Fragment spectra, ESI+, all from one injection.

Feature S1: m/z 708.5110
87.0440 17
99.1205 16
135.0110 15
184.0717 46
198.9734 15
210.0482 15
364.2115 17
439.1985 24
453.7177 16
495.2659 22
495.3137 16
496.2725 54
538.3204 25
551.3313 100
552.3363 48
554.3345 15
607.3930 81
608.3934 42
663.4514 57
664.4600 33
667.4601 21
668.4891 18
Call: Precursor loses C2H7N to 663.4514. Small ions: 87.0440 C4H7O2+. Formula: undetermined. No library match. It comes off at 574 s.

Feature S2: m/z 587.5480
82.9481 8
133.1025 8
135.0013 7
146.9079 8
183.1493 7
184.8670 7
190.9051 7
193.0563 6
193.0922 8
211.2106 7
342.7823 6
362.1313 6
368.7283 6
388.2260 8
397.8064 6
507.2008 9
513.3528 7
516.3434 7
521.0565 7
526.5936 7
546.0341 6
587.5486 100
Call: Tentative composition C36H72N2NaO2+. Another ion of the same compound would help confirm this. It comes off at 614 s.

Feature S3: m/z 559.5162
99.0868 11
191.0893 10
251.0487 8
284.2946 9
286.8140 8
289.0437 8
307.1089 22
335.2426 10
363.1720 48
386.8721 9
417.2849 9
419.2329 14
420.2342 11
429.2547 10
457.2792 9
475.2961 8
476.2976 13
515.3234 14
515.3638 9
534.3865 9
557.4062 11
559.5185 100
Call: Tentative composition C34H68N2NaO2+. Another ion of the same compound would help confirm this. It comes off at 624 s.

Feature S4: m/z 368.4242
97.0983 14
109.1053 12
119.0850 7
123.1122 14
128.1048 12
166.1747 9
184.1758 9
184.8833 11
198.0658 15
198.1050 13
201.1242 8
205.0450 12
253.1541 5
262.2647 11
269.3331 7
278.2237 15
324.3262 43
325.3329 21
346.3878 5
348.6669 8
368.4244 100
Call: Tentative composition C25H54N+. This scan alone may not settle the call. Much of the strong signal is not assigned to this ion. It comes off at 585 s.

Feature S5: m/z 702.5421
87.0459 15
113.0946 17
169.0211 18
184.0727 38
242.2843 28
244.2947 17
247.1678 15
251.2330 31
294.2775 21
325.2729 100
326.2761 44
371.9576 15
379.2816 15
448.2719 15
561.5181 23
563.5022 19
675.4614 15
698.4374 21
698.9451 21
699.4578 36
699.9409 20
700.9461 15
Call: Tentative composition C39H77NO7P+. It comes off at 593 s.

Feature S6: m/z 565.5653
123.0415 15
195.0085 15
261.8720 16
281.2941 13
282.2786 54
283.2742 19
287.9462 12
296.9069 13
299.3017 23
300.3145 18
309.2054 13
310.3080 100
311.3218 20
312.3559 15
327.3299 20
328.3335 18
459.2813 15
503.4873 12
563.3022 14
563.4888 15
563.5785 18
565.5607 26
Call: Tentative composition C36H73N2O2+. Much of the strong signal is not assigned to this ion. It comes off at 615 s.

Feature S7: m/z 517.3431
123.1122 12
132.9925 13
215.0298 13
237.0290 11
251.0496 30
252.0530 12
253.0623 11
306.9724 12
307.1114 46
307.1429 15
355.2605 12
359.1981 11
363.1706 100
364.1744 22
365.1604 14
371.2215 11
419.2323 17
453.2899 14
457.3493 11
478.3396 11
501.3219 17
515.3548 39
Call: The ion is C31H50O4P+. This scan alone may not settle the call. It comes off at 624 s.

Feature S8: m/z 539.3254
88.0763 4
201.0875 5
256.2684 9
274.2740 6
281.2988 8
282.2786 17
283.2818 7
284.2577 8
284.2942 6
299.3098 5
300.3009 4
311.2932 9
365.1680 7
404.8474 4
441.2166 30 C24H35NaO4P+ loss of C7H14
442.2125 8
497.2788 100 C28H43NaO4P+ loss of C3H6
498.2839 18
499.2756 13
500.2773 10
537.3962 5
539.3195 23 C31H49NaO4P+ precursor
Call: Ion C31H49NaO4P+, likely [M+Na]+ of C31H49O4P; structure open. Likely class: Organic phosphoric acids and derivatives. Another ion of the same compound would help confirm this. Confidence 0.88. It comes off at 624 s.

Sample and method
Study organism: Homo sapiens
MS platform: maXis
Preparation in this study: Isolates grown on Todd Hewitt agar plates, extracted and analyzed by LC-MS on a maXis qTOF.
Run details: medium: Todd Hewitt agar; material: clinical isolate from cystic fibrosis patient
Project: CF Strains Todd Hewitt Agar
